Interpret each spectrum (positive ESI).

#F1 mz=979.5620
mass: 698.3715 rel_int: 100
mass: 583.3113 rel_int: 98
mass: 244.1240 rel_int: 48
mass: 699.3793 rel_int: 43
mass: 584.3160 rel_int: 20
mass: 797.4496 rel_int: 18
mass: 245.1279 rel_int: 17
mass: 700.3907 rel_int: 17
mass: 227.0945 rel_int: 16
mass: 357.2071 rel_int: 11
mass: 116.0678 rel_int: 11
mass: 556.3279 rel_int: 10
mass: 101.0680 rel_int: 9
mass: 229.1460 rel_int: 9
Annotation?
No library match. Formula: undetermined. By mass alone: 116.0678 C5H10NO2+, 101.0680 C4H9N2O+. RT 4.6 min.

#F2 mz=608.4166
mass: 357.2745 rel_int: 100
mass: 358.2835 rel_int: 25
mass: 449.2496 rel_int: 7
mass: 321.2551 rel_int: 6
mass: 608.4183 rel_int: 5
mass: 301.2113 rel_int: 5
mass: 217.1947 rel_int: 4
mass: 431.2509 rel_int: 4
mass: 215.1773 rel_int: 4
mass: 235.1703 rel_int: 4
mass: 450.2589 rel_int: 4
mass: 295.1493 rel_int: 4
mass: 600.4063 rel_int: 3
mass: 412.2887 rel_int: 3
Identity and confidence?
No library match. Ranked ion formulas (unconfirmed): C34H58NO8+ 0.11. RT 6.3 min.

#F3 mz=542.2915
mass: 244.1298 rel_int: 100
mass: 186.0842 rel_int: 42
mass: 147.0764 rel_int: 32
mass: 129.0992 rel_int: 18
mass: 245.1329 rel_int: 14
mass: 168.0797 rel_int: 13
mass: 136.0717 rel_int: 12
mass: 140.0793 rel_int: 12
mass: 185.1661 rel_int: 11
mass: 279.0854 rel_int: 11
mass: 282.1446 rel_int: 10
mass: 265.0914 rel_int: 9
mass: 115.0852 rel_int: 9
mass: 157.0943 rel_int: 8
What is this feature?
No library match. Formula: undetermined. By mass alone: 115.0852 C5H11N2O+. RT 2.8 min.

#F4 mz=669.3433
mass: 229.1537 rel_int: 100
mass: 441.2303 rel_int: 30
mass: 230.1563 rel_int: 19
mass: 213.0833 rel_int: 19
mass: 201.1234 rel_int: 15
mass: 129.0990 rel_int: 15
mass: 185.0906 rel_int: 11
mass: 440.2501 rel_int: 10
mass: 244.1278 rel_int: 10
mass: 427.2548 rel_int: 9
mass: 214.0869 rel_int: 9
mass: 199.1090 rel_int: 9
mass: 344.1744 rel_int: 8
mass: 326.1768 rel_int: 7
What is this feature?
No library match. Formula: undetermined. RT 3.7 min.

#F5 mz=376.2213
mass: 120.0788 rel_int: 100 ann: C8H10N+
mass: 229.1529 rel_int: 78 ann: C11H21N2O3+ (C9H9NO lost)
mass: 86.0942 rel_int: 23 ann: C5H12N+
mass: 121.0826 rel_int: 21
mass: 183.1500 rel_int: 16
mass: 115.0868 rel_int: 15 ann: C5H11N2O+
mass: 217.1338 rel_int: 11 ann: C13H17N2O+ (C7H13NO3 lost)
mass: 155.0778 rel_int: 11
mass: 198.1270 rel_int: 9 ann: C14H16N+ (C6H14N2O4 lost)
mass: 231.1593 rel_int: 9
mass: 139.0914 rel_int: 8
mass: 103.0498 rel_int: 8 ann: C3H7N2O2+
mass: 230.1580 rel_int: 8
mass: 129.0684 rel_int: 8 ann: C10H9+
Best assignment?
Ion formula probably C20H30N3O4+. Estimated probability 0.55. RT 3.8 min.
Structure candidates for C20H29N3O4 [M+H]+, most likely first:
- 20% Phe-Pro-Ile, CCC(C)C(NC(=O)C1CCCN1C(=O)C(N)Cc1ccccc1)C(=O)O
- 9% CC(C)C(NC(=O)C1CCN(C(=O)C(N)Cc2ccccc2)CC1)C(=O)O
- 71% none of these

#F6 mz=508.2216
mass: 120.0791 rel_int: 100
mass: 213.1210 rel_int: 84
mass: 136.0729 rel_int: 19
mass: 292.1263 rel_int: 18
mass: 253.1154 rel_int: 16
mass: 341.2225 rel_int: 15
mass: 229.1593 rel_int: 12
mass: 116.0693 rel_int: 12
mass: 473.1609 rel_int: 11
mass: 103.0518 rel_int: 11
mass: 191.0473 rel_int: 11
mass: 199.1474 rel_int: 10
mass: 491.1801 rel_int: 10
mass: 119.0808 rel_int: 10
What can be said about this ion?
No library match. Formula: undetermined. By mass alone: 116.0693 C5H10NO2+. RT 3.4 min.

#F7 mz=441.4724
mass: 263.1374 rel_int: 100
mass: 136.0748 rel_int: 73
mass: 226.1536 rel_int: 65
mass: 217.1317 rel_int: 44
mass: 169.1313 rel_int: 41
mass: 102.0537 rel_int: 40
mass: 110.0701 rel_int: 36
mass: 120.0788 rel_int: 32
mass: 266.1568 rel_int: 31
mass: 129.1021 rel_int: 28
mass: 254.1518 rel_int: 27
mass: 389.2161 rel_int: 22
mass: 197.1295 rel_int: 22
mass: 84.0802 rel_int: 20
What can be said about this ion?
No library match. Formula: undetermined. By mass alone: 102.0537 C4H8NO2+, 84.0802 C5H10N+. Possible markers: 84.0802 (lysine or pipecolate immonium). RT 3.7 min.

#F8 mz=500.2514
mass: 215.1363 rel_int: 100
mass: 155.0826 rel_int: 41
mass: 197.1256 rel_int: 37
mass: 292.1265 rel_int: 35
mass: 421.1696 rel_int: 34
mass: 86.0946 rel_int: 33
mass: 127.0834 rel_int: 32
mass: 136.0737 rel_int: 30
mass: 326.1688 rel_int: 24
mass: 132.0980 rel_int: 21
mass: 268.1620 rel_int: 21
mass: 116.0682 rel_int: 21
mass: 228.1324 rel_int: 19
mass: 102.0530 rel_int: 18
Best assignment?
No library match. Formula: undetermined. By mass alone: 116.0682 C5H10NO2+, 102.0530 C4H8NO2+, 86.0946 C5H12N+. Possible markers: 86.0946 (leucine or isoleucine immonium). RT 3.8 min.

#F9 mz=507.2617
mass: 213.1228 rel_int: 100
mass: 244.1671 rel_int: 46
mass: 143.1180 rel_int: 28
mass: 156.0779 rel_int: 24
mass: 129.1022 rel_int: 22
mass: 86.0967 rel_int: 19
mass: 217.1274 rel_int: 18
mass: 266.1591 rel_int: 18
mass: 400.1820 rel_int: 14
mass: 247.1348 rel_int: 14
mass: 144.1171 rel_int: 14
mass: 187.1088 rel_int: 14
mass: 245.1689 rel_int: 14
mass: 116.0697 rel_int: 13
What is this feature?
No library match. Formula: undetermined. By mass alone: 143.1180 C7H15N2O+, 116.0697 C5H10NO2+, 86.0967 C5H12N+. Possible markers: 86.0967 (leucine or isoleucine immonium). RT 3.0 min.

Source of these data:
Source: Mus musculus
Mass spectrometer: maXis
Preparation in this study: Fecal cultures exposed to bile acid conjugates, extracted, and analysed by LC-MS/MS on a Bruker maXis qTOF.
Material: fecal culture
Dose: 50 uM
Method: LC-MS maXis
Treatment: Leu-conjugated bile acid
Dataset: Fecul Cultures with Microbially Conjugated Bile Acids
